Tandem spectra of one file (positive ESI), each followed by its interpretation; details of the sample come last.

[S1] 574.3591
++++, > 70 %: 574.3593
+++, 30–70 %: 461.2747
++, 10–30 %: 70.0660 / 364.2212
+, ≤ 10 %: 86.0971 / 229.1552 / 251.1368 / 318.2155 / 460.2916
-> Tentative composition C28H49N5NaO6+. Estimated probability 0.61. Retention 10.2 min.
Peak assignments: 574.3593 C28H49N5NaO6+ (precursor); 461.2747 C22H38N4NaO5+; 460.2916 C22H39N5NaO4+; 229.1552 C11H21N2O3+; 86.0971 C5H12N+; 70.0660 C4H8N+

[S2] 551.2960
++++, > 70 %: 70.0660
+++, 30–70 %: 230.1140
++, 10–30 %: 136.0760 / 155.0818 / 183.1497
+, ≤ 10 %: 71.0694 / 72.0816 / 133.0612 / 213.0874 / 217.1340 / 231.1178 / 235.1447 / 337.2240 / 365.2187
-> Low-mass fragments fit 155.0818 C7H11N2O2+, 136.0760 C8H10NO+. Commonly read as 136.0760 (tyrosine immonium), though other structures fit. Formula: undetermined. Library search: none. Retention 10.2 min.

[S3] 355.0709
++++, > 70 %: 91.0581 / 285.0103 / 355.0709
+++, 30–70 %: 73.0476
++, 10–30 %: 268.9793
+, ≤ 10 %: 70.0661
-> Likely siloxane background ion. Estimated probability 0.95. Retention 10.2 min.

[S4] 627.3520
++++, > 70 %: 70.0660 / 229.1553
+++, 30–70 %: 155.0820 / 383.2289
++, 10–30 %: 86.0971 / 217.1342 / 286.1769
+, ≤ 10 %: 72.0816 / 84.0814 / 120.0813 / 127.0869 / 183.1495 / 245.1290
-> [M+H]+ of C32H46N6O7; probably Isoleucine, L-prolyl-phenylalanyl-prolylglycyl-prolyl-, CCC(C)C(NC(=O)C1CCCN1C(=O)CNC(=O)C1CCCN1C(=O)C(Cc1ccccc1)NC(=O)C1CCCN1)C(=O)O or a near isomer. Class: Polypeptides. Estimated probability 0.74. Retention 10.2 min.
Peak assignments: 286.1769 C13H24N3O4+; 245.1290 C14H17N2O2+; 229.1553 C11H21N2O3+; 217.1342 C13H17N2O+; 183.1495 C10H19N2O+; 155.0820 C7H11N2O2+; 127.0869 C6H11N2O+; 120.0813 C8H10N+; 86.0971 C5H12N+; 84.0814 C5H10N+; 72.0816 C4H10N+; 70.0660 C4H8N+
Candidates for C32H46N6O7 [M+H]+, with the chance of each: Isoleucine, L-prolyl-phenylalanyl-prolylglycyl-prolyl-, CCC(C)C(NC(=O)C1CCCN1C(=O)CNC(=O)C1CCCN1C(=O)C(Cc1ccccc1)NC(=O)C1CCCN1)C(=O)O, p=0.74; not listed, p=0.26

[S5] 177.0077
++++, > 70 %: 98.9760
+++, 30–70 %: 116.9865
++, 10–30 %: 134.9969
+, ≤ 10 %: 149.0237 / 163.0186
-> Likely calcium adduct ion: CaC4H9O5+. Estimated probability 0.91. Retention 10.2 min.

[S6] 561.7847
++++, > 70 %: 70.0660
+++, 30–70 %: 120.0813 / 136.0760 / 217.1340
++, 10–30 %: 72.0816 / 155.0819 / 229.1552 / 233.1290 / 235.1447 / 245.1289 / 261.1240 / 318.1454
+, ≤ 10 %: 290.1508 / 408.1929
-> Low-mass fragments fit 155.0819 C7H11N2O2+, 136.0760 C8H10NO+, 120.0813 C8H10N+. Commonly read as 136.0760 (tyrosine immonium), 120.0813 (phenylalanine immonium), though other structures fit. Formula: undetermined. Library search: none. Retention 10.2 min.

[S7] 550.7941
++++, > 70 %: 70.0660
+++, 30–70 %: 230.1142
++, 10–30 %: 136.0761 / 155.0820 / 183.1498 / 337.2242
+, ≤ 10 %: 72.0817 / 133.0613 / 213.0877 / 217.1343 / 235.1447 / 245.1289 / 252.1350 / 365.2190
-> Low-mass fragments fit 155.0820 C7H11N2O2+, 136.0761 C8H10NO+. Commonly read as 136.0761 (tyrosine immonium), though other structures fit. Formula: undetermined. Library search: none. Retention 10.2 min.

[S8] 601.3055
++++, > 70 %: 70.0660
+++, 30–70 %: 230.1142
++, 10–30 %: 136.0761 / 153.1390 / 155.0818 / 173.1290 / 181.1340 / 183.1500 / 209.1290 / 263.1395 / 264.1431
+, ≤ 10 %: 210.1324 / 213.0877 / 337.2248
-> Low-mass fragments fit 173.1290 C8H17N2O2+, 155.0818 C7H11N2O2+, 153.1390 C9H17N2+, 136.0761 C8H10NO+. Formula: undetermined. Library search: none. Retention 10.2 min.

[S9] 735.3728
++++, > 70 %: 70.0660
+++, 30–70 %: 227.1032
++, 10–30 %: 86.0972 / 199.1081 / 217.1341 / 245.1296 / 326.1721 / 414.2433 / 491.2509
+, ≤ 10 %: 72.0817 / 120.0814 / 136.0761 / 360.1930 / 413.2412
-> C38H51N6O9+; most likely C38H50N6O9 as [M+H]+. No structure assigned. Estimated probability 0.83. Retention 10.2 min.
Peak assignments: 491.2509 C24H35N4O7+; 414.2433 C28H32NO2+; 413.2412 C19H33N4O6+; 360.1930 C19H26N3O4+; 326.1721 C15H24N3O5+; 245.1296 C14H17N2O2+; 227.1032 C10H15N2O4+; 217.1341 C13H17N2O+; 199.1081 C9H15N2O3+; 136.0761 C8H10NO+; 120.0814 C8H10N+; 86.0972 C5H12N+; 72.0817 C4H10N+; 70.0660 C4H8N+

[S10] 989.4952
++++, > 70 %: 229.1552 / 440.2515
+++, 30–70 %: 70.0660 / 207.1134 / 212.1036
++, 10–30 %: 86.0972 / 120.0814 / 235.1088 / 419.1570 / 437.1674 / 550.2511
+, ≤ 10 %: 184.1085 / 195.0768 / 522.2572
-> Tentative composition C45H69N10O15+. Estimated probability 0.81. Retention 10.2 min.
Peak assignments: 235.1088 C12H15N2O3+; 229.1552 C11H21N2O3+; 212.1036 C9H14N3O3+; 207.1134 C11H15N2O2+; 195.0768 C9H11N2O3+; 184.1085 C8H14N3O2+; 120.0814 C8H10N+; 86.0972 C5H12N+; 70.0660 C4H8N+

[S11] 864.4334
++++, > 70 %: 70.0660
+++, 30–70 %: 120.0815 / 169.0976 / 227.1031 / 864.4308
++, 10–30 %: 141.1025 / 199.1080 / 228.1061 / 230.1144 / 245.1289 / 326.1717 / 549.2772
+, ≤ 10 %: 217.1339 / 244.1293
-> Tentative composition C43H59N8O11+. What was isolated is the M+1 isotope of that ion. Estimated probability 0.51. Retention 10.2 min.

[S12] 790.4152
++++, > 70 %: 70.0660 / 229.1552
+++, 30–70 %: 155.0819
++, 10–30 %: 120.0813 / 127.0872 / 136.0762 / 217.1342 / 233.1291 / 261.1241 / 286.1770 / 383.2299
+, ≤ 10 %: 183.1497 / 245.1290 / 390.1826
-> Tentatively CCC(C)C(NC(=O)C1CCCN1C(=O)CNC(=O)C1CCCN1C(=O)C(Cc1ccccc1)NC(=O)C1CCCN1C(=O)C(N)Cc1ccc(O)cc1)C(=O)O or a related isomer (C41H55N7O9, [M+H]+). Estimated probability 0.70. Retention 10.2 min.
Peak assignments: 390.1826 C23H24N3O3+; 286.1770 C13H24N3O4+; 261.1241 C14H17N2O3+; 245.1290 C14H17N2O2+; 233.1291 C13H17N2O2+; 229.1552 C11H21N2O3+; 217.1342 C13H17N2O+; 183.1497 C10H19N2O+; 155.0819 C7H11N2O2+; 136.0762 C8H10NO+; 127.0872 C6H11N2O+; 120.0813 C8H10N+; 70.0660 C4H8N+
Candidates for C41H55N7O9 [M+H]+, with the chance of each: CCC(C)C(NC(=O)C1CCCN1C(=O)CNC(=O)C1CCCN1C(=O)C(Cc1ccccc1)NC(=O)C1CCCN1C(=O)C(N)Cc1ccc(O)cc1)C(=O)O, p=0.70; CC(C)CC(NC(=O)C1CCCN1C(=O)CNC(=O)C1CCCN1C(=O)C(Cc1ccccc1)NC(=O)C1CCCN1C(=O)C(N)Cc1ccc(O)cc1)C(=O)O (in silico), p=0.03; not listed, p=0.27

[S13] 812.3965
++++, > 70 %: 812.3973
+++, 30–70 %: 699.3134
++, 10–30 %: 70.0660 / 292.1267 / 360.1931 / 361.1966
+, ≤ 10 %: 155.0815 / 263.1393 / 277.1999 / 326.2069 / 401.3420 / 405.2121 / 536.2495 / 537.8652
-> Tentatively CCC(C)C(NC(=O)C1CCCN1C(=O)CNC(=O)C1CCCN1C(=O)C(Cc1ccccc1)NC(=O)C1CCCN1C(=O)C(N)Cc1ccc(O)cc1)C(=O)O or a related isomer (C41H55N7O9, [M+Na]+). A better scan would help confirm this. Estimated probability 0.51. Retention 10.2 min.
Peak assignments: 812.3973 C41H55N7NaO9+ (precursor); 699.3134 C35H44N6NaO8+; 401.3420 C27H45O2+; 292.1267 C9H18N5O6+; 277.1999 C10H25N6O3+; 263.1393 C14H19N2O3+; 155.0815 C7H11N2O2+; 70.0660 C4H8N+
Candidates for C41H55N7O9 [M+Na]+, with the chance of each: CCC(C)C(NC(=O)C1CCCN1C(=O)CNC(=O)C1CCCN1C(=O)C(Cc1ccccc1)NC(=O)C1CCCN1C(=O)C(N)Cc1ccc(O)cc1)C(=O)O, p=0.51; CC(C)CC(NC(=O)C1CCCN1C(=O)CNC(=O)C1CCCN1C(=O)C(Cc1ccccc1)NC(=O)C1CCCN1C(=O)C(N)Cc1ccc(O)cc1)C(=O)O (in silico), p=0.03; not listed, p=0.46

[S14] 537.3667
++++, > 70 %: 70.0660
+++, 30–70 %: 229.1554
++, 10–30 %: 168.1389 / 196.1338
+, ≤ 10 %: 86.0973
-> Tentative composition C28H49N4O6+. Estimated probability 0.89. Retention 10.2 min.
Peak assignments: 229.1554 C11H21N2O3+; 196.1338 C11H18NO2+; 168.1389 C10H18NO+; 86.0973 C5H12N+; 70.0660 C4H8N+

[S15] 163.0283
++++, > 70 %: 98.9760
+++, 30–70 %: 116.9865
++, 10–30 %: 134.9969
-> Likely inorganic or metal-containing ion. Estimated probability 0.80. Retention 10.2 min.

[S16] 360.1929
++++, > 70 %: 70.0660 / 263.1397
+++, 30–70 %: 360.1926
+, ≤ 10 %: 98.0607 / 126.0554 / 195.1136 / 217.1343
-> Tentatively Pro-Pro-Phe, O=C(O)C(Cc1ccccc1)NC(=O)C1CCCN1C(=O)C1CCCN1 or a related isomer (C19H25N3O4, [M+H]+). Class: Polypeptides. Estimated probability 0.52. Retention 10.3 min.
Peak assignments: 360.1926 C19H26N3O4+ (precursor); 263.1397 C14H19N2O3+; 217.1343 C13H17N2O+; 195.1136 C10H15N2O2+; 126.0554 C6H8NO2+; 98.0607 C5H8NO+; 70.0660 C4H8N+
Candidates for C19H25N3O4 [M+H]+, with the chance of each: Pro-Pro-Phe, O=C(O)C(Cc1ccccc1)NC(=O)C1CCCN1C(=O)C1CCCN1, p=0.35; Pro-Phe-Pro, O=C(NC(Cc1ccccc1)C(=O)N1CCCC1C(=O)O)C1CCCN1, p=0.04; not listed, p=0.61

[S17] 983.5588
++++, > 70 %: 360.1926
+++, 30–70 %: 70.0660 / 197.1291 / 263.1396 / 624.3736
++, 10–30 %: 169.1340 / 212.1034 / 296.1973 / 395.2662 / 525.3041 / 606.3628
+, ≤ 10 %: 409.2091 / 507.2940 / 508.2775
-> C48H75N10O12+; most likely C48H74N10O12 as [M+H]+. No structure assigned. Estimated probability 0.80. Retention 10.3 min.
Peak assignments: 360.1926 C19H26N3O4+; 296.1973 C15H26N3O3+; 263.1396 C14H19N2O3+; 212.1034 C9H14N3O3+; 197.1291 C10H17N2O2+; 169.1340 C9H17N2O+; 70.0660 C4H8N+

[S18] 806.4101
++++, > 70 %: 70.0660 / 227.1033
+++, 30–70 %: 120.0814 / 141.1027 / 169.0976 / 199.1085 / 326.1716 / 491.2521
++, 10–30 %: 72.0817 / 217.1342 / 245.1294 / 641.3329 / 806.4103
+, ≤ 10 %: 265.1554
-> Tentatively CC(N)C(=O)N1CCCC1C(=O)NC(Cc1ccccc1)C(=O)N1CCCC1C(=O)NC(CCC(=O)O)C(=O)NC(C(=O)NC(Cc1ccccc1)C(=O)O)C(C)C or a related isomer (C41H55N7O10, [M+H]+). Class: Carboxylic acids and derivatives. Estimated probability 0.69. Retention 10.3 min.
Peak assignments: 806.4103 C41H56N7O10+ (precursor); 491.2521 C24H35N4O7+; 326.1716 C15H24N3O5+; 265.1554 C14H21N2O3+; 245.1294 C14H17N2O2+; 227.1033 C10H15N2O4+; 217.1342 C13H17N2O+; 199.1085 C9H15N2O3+; 169.0976 C8H13N2O2+; 141.1027 C7H13N2O+; 120.0814 C8H10N+; 72.0817 C4H10N+; 70.0660 C4H8N+
Candidates for C41H55N7O10 [M+H]+, with the chance of each: CC(N)C(=O)N1CCCC1C(=O)NC(Cc1ccccc1)C(=O)N1CCCC1C(=O)NC(CCC(=O)O)C(=O)NC(C(=O)NC(Cc1ccccc1)C(=O)O)C(C)C, p=0.69; not listed, p=0.31

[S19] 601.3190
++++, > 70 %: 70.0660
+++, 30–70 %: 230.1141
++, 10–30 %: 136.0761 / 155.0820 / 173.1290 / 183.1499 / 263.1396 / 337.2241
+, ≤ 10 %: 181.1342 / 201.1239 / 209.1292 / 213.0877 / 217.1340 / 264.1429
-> Low-mass fragments fit 173.1290 C8H17N2O2+, 155.0820 C7H11N2O2+, 136.0761 C8H10NO+. Formula: undetermined. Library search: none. Retention 10.3 min.

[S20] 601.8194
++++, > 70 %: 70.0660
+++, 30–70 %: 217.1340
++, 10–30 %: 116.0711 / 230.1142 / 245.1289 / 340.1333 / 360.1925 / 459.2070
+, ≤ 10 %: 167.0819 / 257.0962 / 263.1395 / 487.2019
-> Low-mass fragments fit 167.0819 C8H11N2O2+, 116.0711 C5H10NO2+. Formula: undetermined. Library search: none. Retention 10.3 min.

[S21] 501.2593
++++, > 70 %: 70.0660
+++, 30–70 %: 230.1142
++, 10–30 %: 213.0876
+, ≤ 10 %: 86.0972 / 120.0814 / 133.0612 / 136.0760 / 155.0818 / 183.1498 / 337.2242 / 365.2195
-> Low-mass fragments fit 155.0818 C7H11N2O2+, 86.0972 C5H12N+. Formula: undetermined. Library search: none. Retention 10.3 min.

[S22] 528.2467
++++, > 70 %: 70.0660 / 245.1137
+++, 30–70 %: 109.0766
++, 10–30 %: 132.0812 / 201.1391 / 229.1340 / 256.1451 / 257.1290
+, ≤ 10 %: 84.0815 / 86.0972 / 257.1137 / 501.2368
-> Low-mass fragments fit 132.0812 C9H10N+, 109.0766 C6H9N2+, 86.0972 C5H12N+. Formula: undetermined. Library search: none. Retention 10.3 min.

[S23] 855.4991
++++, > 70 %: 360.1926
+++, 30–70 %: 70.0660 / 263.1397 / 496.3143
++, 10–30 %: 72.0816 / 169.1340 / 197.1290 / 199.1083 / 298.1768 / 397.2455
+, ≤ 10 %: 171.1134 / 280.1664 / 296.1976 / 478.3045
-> Tentatively CC(C)C(NC(=O)C(NC(=O)C1CCCN1C(=O)C(N)C(C)O)C(C)C)C(=O)NC(C(=O)N1CCCC1C(=O)N1CCCC1C(=O)NC(Cc1ccccc1)C(=O)O)C(C)C or a related isomer (C43H66N8O10, [M+H]+). Class: Polypeptides. Estimated probability 0.51. Retention 10.3 min.
Peak assignments: 478.3045 C24H40N5O5+; 360.1926 C19H26N3O4+; 298.1768 C14H24N3O4+; 296.1976 C15H26N3O3+; 280.1664 C14H22N3O3+; 263.1397 C14H19N2O3+; 199.1083 C9H15N2O3+; 197.1290 C10H17N2O2+; 171.1134 C8H15N2O2+; 169.1340 C9H17N2O+; 72.0816 C4H10N+; 70.0660 C4H8N+
Candidates for C43H66N8O10 [M+H]+, with the chance of each: CC(C)C(NC(=O)C(NC(=O)C1CCCN1C(=O)C(N)C(C)O)C(C)C)C(=O)NC(C(=O)N1CCCC1C(=O)N1CCCC1C(=O)NC(Cc1ccccc1)C(=O)O)C(C)C, p=0.51; not listed, p=0.49

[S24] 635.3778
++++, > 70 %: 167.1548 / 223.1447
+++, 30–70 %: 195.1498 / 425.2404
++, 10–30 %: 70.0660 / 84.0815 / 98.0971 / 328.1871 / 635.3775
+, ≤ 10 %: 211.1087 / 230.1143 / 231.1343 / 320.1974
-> C31H51N6O8+; most likely C31H50N6O8 as [M+H]+. No structure assigned. Estimated probability 0.83. Retention 10.3 min.
Peak assignments: 635.3775 C31H51N6O8+ (precursor); 425.2404 C20H33N4O6+; 328.1871 C15H26N3O5+; 320.1974 C17H26N3O3+; 231.1343 C10H19N2O4+; 230.1143 C9H16N3O4+; 223.1447 C12H19N2O2+; 211.1087 C10H15N2O3+; 195.1498 C11H19N2O+; 167.1548 C10H19N2+; 98.0971 C6H12N+; 84.0815 C5H10N+; 70.0660 C4H8N+

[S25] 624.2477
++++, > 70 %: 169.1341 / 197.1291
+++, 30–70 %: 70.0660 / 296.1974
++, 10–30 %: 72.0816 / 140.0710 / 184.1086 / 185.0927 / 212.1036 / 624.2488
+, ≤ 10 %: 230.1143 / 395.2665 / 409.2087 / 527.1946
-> C29H39N5NaO7S+; most likely C29H39N5O7S as [M+Na]+. No structure assigned. A better scan would help confirm this. Estimated probability 0.92. Retention 10.3 min.
Peak assignments: 624.2488 C29H39N5NaO7S+ (precursor); 527.1946 C24H32N4NaO6S+; 395.2665 C20H35N4O4+; 296.1974 C15H26N3O3+; 230.1143 C9H16N3O4+; 212.1036 C9H14N3O3+; 197.1291 C10H17N2O2+; 185.0927 C8H13N2O3+; 184.1086 C8H14N3O2+; 169.1341 C9H17N2O+; 140.0710 C7H10NO2+; 72.0816 C4H10N+; 70.0660 C4H8N+
Candidates for C29H39N5O7S [M+Na]+, with the chance of each: CSCCC(NC(=O)C1CCC(=O)N1)C(=O)N1CCCC1C(=O)NC(Cc1ccccc1)C(=O)N1CCCC1C(=O)O (in silico), p=0.15; not listed, p=0.85

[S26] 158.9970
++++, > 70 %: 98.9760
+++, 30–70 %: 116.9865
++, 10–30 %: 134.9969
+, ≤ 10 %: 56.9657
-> Likely inorganic or metal-containing ion. Estimated probability 0.80. Retention 10.3 min.

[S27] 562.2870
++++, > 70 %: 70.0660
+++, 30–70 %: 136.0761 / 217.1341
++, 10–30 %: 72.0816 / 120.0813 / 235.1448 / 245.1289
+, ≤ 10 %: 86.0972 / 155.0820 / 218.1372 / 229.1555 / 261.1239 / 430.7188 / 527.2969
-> Low-mass fragments fit 155.0820 C7H11N2O2+, 136.0761 C8H10NO+, 120.0813 C8H10N+, 86.0972 C5H12N+. Commonly read as 136.0761 (tyrosine immonium), though other structures fit. Formula: undetermined. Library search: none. Retention 10.4 min.

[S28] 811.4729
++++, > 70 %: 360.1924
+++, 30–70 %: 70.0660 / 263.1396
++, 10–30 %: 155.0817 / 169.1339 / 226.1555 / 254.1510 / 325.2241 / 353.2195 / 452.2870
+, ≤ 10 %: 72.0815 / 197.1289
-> Tentative composition C41H63N8O9+. A better scan would help confirm this. Estimated probability 0.75. Retention 10.4 min.
Peak assignments: 452.2870 C21H42NO9+; 360.1924 C19H26N3O4+; 353.2195 C17H29N4O4+; 263.1396 C14H19N2O3+; 254.1510 C12H20N3O3+; 226.1555 C11H20N3O2+; 197.1289 C10H17N2O2+; 169.1339 C9H17N2O+; 155.0817 C7H11N2O2+; 72.0815 C4H10N+; 70.0660 C4H8N+

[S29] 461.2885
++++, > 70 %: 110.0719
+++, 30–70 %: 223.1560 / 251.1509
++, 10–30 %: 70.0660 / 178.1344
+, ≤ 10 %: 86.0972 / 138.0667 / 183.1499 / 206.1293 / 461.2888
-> Low-mass fragments fit 138.0667 C6H8N3O+, 110.0719 C5H8N3+, 86.0972 C5H12N+. Commonly read as 110.0719 (histidine immonium), though other structures fit. Candidate ion formulas, none certain: C23H37N6O4+ (94% of fragment height). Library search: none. Retention 10.4 min.

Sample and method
Source: Pseudomonas fluorescens
MS platform: Q Exactive
Study design: Soil bacterial isolates from a citizen-science antibiotic discovery project were grown and extracted for LC-MS/MS. The dataset was used to mine non-ribosomal peptides by matching spectra to genomes. Runs are one per strain plus blanks or controls, with no treatment groups.
Preparation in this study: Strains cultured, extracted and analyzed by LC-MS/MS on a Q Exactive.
This injection: strain: PgKB31
Data set: Tiny Earth JGI strains Batch 1
